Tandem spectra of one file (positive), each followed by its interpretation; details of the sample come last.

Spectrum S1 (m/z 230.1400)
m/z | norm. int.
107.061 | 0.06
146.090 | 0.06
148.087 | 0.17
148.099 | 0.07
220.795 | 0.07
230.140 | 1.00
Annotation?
Ion C12H16N5+, likely [M+H]+ of C12H15N5; structure open. This scan alone may not settle the call. (p = 0.87). RT = 543 s.
Possible structures for C12H15N5 [M+H]+ (probability): Cc1cc(Nc2nc(C)cc(C)n2)nc(C)n1 (in silico): 0.05; Cc1cc(C)nc(Nc2nc(C)cc(C)n2)n1: 0.05; Cc1cc(Nc2cc(C)nc(C)n2)nc(C)n1: 0.04; other: 0.86

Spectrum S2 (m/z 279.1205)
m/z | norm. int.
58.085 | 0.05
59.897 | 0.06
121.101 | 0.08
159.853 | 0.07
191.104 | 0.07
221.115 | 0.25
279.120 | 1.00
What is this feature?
Tentative composition C13H20NaO5+. This scan alone may not settle the call. (p = 0.70). RT = 509 s

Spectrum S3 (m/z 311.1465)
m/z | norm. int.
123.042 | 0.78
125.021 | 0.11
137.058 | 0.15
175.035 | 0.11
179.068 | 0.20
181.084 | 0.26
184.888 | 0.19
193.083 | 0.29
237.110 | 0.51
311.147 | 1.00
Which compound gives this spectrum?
Ion C14H24NaO6+, likely [M+Na]+ of C14H24O6; structure open. (p = 0.84). RT = 536 s

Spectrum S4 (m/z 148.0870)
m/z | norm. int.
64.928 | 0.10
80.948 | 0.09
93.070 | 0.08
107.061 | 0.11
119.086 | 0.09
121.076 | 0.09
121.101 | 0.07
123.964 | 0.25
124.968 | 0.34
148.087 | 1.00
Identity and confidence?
Mass differences fit HCN to 121.076. Tentative composition C8H10N3+. RT = 525 s

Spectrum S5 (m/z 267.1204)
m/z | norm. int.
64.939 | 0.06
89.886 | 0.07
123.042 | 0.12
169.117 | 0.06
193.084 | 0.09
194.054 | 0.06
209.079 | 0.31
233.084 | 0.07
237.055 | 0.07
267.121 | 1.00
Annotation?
Tentative composition C12H20NaO5+. (p = 0.74). RT = 541 s

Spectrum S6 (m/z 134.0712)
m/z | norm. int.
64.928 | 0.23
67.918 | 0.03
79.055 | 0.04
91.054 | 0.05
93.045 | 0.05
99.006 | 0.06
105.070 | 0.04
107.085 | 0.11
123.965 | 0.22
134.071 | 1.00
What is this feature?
Tentative composition C7H8N3+. This scan alone may not settle the call. RT = 529 s

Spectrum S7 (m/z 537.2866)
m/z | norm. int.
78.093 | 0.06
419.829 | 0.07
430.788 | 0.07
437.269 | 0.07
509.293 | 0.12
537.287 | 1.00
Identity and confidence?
Mass differences fit CO to 509.293. Tentative composition C33H37N4O3+. RT = 494 s

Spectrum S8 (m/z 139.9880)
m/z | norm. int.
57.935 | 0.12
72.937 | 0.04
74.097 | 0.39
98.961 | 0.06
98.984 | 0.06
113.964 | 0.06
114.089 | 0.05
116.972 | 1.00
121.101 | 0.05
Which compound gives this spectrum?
Likely inorganic or metal-containing ion. (p = 0.80). RT = 527 s

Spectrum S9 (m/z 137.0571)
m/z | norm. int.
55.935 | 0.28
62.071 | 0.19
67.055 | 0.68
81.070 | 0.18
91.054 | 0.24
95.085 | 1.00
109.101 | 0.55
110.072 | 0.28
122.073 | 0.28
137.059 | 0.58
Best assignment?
Tentative composition C6H10NaO2+. May be an in-source fragment. RT = 541 s

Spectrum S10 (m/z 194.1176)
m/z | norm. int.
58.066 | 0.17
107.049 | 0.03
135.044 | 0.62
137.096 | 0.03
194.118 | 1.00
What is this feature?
Mass differences fit C3H9N to 135.044. Tentatively (4-carboxyphenyl)methyl-trimethylazanium, C[N+](C)(C)Cc1ccc(C(=O)O)cc1 (C11H16NO2, [M]+). (p = 0.57). RT = 522 s.
Possible structures for C11H16NO2 [M]+ (probability): (4-carboxyphenyl)methyl-trimethylazanium, C[N+](C)(C)Cc1ccc(C(=O)O)cc1: 0.57; (3-carboxyphenyl)methyl-trimethylazanium, C[N+](C)(C)Cc1cccc(C(=O)O)c1: 0.06; other: 0.37

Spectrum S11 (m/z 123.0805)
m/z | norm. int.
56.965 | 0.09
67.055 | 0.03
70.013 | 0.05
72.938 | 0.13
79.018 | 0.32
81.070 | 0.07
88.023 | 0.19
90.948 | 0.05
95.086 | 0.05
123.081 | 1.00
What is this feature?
Mass differences fit CO to 95.086, C2H2O to 81.070. Ion C8H11O+, likely [M+H]+ of C8H10O; structure open. RT = 484 s

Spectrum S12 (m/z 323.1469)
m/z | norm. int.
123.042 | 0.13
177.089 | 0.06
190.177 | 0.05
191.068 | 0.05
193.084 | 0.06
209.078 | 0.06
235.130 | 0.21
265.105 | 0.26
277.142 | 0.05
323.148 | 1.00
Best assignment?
Mass differences fit CH2O2 to 277.142, C6H10O4 to 177.089. Ion C15H24NaO6+, likely [M+Na]+ of C15H24O6; structure open. (p = 0.90). RT = 489 s

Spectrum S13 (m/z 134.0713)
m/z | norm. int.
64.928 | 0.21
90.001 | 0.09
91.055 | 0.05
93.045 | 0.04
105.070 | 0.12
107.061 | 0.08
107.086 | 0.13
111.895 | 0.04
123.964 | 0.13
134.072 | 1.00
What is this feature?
Mass differences fit HCN to 107.061. Ion formula C7H8N3+; adduct and structure open. This scan alone may not settle the call. RT = 498 s

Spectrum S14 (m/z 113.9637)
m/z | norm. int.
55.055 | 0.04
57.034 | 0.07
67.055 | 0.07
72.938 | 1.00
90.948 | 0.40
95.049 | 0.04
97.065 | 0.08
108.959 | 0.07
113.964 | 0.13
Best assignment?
Likely iron adduct ion: FeC2H4NO+. (p = 0.97). RT = 502 s

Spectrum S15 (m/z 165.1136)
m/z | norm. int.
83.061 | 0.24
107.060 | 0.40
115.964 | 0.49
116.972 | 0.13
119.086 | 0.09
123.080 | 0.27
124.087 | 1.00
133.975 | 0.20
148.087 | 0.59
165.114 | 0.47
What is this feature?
Mass differences fit NH3 to 148.087. Tentative composition C8H13N4+. (p = 0.88). RT = 543 s

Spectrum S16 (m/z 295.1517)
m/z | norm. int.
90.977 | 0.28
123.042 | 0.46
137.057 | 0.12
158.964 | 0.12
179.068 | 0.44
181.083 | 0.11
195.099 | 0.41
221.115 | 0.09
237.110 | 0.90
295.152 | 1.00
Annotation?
Tentative composition C14H24NaO5+. (p = 0.58). RT = 533 s

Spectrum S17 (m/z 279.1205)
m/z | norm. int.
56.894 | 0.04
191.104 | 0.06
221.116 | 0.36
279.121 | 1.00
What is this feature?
Tentative composition C13H20NaO5+. (p = 0.72). RT = 540 s

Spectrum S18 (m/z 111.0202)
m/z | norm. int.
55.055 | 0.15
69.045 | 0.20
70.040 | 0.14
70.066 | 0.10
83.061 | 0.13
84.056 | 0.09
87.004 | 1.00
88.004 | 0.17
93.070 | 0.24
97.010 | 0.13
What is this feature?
Not annotated. RT = 551 s

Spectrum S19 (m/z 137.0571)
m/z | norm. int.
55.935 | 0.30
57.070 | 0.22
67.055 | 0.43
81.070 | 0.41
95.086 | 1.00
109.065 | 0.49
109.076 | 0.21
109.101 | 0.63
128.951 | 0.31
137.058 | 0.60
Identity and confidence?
Tentative composition C6H10NaO2+. May be an in-source fragment. RT = 511 s

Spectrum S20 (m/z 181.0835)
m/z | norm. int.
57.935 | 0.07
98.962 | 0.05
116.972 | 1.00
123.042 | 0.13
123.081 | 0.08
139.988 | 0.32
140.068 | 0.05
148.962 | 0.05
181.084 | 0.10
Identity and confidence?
Tentative composition C8H14NaO3+. May be an in-source fragment. Much of the strong signal is not assigned to this ion. RT = 530 s

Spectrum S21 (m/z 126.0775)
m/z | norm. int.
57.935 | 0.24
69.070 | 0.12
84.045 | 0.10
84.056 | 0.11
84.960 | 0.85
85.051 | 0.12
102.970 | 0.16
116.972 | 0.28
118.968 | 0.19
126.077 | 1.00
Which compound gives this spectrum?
Ion formula C4H8N5+; adduct and structure open. RT = 493 s

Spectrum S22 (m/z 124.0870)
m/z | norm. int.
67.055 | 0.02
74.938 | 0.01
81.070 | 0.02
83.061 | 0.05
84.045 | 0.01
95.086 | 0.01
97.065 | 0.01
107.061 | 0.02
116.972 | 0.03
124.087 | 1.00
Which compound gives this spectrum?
Mass differences fit NH3 to 107.061. Ion formula C6H10N3+; adduct and structure open. May be an in-source fragment. RT = 514 s

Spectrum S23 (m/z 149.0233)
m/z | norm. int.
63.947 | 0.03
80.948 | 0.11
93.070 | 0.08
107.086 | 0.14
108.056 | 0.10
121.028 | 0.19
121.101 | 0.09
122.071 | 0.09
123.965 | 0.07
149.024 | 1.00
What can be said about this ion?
Mass differences fit CO to 121.028. Tentative composition C8H5O3+. RT = 536 s

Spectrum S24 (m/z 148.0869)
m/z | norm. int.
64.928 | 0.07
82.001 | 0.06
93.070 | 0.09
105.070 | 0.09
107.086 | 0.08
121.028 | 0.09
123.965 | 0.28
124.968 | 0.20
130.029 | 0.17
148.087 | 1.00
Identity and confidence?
Tentative composition C8H10N3+. This scan alone may not settle the call. RT = 495 s

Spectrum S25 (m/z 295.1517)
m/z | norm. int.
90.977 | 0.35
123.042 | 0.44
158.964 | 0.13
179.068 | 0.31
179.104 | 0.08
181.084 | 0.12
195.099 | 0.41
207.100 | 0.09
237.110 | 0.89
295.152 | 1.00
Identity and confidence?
Tentative composition C14H24NaO5+. (p = 0.58). RT = 503 s

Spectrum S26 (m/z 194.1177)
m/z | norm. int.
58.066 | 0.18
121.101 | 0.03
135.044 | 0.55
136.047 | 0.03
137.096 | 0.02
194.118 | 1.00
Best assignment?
Mass differences fit C3H9N to 135.044. Tentatively (4-carboxyphenyl)methyl-trimethylazanium, C[N+](C)(C)Cc1ccc(C(=O)O)cc1 (C11H16NO2, [M]+). (p = 0.57). RT = 492 s.
Possible structures for C11H16NO2 [M]+ (probability): (4-carboxyphenyl)methyl-trimethylazanium, C[N+](C)(C)Cc1ccc(C(=O)O)cc1: 0.57; (3-carboxyphenyl)methyl-trimethylazanium, C[N+](C)(C)Cc1cccc(C(=O)O)c1: 0.06; other: 0.37

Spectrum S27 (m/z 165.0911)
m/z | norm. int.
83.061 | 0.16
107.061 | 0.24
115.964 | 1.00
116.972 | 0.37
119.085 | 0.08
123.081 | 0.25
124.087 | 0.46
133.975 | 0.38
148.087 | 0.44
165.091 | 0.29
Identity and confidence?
Mass differences fit C2H2O to 123.081. Ion C10H13O2+, likely [M+H]+ of C10H12O2; structure open. Much of the strong signal is not assigned to this ion. RT = 495 s

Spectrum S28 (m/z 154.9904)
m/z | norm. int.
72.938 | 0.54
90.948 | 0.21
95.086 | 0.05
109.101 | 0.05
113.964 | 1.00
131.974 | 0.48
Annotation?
Likely inorganic or metal-containing ion. (p = 0.80). RT = 491 s

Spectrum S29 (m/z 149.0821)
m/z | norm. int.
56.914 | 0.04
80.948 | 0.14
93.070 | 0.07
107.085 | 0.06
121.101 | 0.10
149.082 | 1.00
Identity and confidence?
Tentative composition C7H9N4+. This scan alone may not settle the call. RT = 556 s

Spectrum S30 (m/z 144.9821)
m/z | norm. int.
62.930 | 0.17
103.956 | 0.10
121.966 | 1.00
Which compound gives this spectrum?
Likely inorganic or metal-containing ion. (p = 0.80). RT = 544 s

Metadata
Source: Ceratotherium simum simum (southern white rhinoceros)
Instrument: Q Exactive
Sex: female
Latitude and longitude as deposited: 32.88 N, 117.23 W
Health: healthy
Method: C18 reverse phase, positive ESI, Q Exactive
Material: feces
Setting: zoo
Extract: methanol-water (1:1)
Dataset: SD Zoo - Rhino fecal samples 2019
Repository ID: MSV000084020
